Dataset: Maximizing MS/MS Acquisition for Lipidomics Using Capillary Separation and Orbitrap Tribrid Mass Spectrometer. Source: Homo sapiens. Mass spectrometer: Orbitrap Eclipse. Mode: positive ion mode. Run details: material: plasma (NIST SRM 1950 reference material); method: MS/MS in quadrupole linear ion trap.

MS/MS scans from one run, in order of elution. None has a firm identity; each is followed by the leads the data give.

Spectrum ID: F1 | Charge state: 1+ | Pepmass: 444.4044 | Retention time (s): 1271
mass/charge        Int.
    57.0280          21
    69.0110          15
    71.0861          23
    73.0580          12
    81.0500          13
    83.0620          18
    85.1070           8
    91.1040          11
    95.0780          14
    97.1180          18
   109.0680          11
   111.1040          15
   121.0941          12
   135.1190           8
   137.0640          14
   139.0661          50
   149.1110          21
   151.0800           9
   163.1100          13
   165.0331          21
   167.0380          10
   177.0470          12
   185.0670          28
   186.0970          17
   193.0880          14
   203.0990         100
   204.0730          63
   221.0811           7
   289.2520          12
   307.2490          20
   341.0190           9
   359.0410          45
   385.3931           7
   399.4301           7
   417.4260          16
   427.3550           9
The ion is C26H54NO4+. A better scan would help confirm this. Some main peaks are unassigned, so the spectrum may be mixed.

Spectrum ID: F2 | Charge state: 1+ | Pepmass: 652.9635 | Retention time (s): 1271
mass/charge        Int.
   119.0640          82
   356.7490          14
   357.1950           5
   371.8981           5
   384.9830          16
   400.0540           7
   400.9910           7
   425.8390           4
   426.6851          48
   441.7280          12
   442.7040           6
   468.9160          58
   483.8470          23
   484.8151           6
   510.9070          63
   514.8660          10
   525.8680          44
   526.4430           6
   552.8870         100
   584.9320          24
Likely inorganic or metal-containing ion.

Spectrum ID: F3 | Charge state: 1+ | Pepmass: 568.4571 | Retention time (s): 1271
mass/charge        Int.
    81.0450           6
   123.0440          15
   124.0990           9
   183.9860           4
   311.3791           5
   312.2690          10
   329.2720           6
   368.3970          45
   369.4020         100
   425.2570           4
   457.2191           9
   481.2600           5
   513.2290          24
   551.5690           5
Best ion formula, uncertain: C33H62NO6+. A better scan would help confirm this.

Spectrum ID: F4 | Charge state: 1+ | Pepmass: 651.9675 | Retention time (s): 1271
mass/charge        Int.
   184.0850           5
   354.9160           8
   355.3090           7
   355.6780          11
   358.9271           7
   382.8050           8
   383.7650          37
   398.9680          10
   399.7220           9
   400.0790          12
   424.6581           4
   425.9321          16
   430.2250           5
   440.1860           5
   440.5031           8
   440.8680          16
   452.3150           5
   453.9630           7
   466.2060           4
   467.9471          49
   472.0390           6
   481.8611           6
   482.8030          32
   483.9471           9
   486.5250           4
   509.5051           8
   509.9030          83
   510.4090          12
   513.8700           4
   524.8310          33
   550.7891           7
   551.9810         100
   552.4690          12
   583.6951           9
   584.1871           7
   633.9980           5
Likely inorganic or metal-containing ion.

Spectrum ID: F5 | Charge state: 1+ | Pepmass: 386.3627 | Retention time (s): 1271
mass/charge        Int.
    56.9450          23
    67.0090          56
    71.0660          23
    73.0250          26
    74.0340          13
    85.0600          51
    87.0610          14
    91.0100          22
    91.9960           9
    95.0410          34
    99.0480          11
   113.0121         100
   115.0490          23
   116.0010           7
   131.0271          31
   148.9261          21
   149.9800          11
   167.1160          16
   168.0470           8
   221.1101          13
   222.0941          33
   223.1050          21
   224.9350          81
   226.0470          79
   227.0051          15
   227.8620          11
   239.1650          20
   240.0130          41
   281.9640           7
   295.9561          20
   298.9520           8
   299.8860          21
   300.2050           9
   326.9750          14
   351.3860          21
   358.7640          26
Best ion formula, uncertain: C23H48NO3+. Some main peaks are unassigned, so the spectrum may be mixed.

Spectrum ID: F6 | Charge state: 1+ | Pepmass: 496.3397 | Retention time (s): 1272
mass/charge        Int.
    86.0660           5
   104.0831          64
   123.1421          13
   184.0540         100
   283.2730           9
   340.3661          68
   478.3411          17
The ion is C24H51NO7P+. A better scan would help confirm this. Some main peaks are unassigned, so the spectrum may be mixed.

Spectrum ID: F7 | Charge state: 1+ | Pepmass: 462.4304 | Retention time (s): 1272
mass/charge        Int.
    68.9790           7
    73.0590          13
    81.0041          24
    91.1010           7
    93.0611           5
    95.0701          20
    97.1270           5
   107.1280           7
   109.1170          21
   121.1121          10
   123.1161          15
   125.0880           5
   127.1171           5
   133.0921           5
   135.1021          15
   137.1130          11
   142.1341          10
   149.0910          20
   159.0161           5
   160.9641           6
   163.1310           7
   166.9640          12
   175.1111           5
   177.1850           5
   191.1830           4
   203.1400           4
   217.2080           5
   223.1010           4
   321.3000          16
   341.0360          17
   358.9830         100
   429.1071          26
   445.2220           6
Best ion formula, uncertain: C30H56NO2+. A better scan would help confirm this. Some main peaks are unassigned, so the spectrum may be mixed.

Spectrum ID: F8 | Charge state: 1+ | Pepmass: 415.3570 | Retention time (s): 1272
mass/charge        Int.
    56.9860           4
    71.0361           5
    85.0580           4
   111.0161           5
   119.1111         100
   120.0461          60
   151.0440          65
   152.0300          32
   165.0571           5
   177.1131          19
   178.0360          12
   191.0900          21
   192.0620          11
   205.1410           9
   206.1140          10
The ion is C28H47O2+. A better scan would help confirm this. Some main peaks are unassigned, so the spectrum may be mixed.

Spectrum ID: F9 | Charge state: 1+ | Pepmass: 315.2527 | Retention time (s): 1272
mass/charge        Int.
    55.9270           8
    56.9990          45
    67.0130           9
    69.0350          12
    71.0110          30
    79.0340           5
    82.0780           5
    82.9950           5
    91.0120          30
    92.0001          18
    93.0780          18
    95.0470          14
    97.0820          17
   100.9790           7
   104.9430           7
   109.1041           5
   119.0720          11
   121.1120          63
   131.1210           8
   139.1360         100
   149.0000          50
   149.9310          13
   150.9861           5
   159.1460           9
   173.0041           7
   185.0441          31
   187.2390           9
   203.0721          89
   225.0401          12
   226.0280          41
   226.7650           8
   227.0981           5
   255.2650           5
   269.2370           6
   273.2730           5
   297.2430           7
Best ion formula, uncertain: C18H35O4+. A better scan would help confirm this. Some main peaks are unassigned, so the spectrum may be mixed.

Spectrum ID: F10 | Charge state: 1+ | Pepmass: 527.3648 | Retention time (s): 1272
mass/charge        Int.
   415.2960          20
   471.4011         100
Best ion formula, uncertain: C33H52O3P+. A better scan would help confirm this. Some main peaks are unassigned, so the spectrum may be mixed.

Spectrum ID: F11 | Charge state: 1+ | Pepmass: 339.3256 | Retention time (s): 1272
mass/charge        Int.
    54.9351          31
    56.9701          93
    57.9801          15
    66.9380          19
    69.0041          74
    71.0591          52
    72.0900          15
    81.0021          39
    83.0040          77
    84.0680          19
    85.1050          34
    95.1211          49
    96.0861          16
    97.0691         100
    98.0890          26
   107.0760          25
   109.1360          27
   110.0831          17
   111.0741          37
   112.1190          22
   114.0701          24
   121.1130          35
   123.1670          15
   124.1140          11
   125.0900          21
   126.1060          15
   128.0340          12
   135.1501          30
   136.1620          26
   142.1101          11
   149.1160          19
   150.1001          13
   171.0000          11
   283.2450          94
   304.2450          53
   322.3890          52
Best ion formula, uncertain: C22H43O2+. A better scan would help confirm this. Some main peaks are unassigned, so the spectrum may be mixed.

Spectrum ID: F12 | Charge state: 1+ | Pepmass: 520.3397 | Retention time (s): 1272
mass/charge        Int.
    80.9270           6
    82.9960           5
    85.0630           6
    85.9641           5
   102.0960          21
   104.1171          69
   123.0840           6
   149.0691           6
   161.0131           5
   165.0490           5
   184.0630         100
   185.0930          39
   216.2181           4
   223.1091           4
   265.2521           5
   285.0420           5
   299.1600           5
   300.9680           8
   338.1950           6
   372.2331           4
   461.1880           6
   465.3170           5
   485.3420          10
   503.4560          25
The ion is C26H51NO7P+. A better scan would help confirm this.

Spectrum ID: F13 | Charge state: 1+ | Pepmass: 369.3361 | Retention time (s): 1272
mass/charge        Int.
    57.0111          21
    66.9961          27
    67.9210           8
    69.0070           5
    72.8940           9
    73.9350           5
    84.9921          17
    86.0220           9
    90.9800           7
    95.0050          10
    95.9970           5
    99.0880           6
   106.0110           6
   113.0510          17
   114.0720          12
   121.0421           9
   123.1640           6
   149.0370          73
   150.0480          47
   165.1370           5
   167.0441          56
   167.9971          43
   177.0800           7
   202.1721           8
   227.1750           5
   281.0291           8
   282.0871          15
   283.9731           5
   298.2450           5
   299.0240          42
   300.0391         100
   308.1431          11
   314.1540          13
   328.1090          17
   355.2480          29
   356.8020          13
Likely siloxane background ion. A better scan would help confirm this.

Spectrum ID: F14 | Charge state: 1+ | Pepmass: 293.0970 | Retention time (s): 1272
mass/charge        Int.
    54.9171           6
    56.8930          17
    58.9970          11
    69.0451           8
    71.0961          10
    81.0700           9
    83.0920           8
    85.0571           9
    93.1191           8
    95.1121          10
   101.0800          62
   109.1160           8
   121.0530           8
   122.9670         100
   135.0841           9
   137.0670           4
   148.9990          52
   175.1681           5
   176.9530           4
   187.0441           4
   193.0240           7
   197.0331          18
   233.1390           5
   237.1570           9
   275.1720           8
Unknown.

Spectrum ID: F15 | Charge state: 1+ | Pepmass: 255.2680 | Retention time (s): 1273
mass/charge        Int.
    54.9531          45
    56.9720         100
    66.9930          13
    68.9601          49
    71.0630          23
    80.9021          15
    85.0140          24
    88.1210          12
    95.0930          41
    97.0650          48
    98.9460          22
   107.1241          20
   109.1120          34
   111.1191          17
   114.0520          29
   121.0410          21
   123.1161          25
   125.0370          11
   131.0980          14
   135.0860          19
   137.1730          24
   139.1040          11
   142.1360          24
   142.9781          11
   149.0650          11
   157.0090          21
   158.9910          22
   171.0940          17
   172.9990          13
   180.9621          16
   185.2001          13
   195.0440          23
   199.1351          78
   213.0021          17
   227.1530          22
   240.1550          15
No confident match or formula.

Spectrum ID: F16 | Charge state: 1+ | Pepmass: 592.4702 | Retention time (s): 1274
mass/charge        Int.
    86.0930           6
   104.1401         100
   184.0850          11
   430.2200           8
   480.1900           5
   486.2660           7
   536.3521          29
The ion is C32H67NO6P+. A better scan would help confirm this. Some main peaks are unassigned, so the spectrum may be mixed.
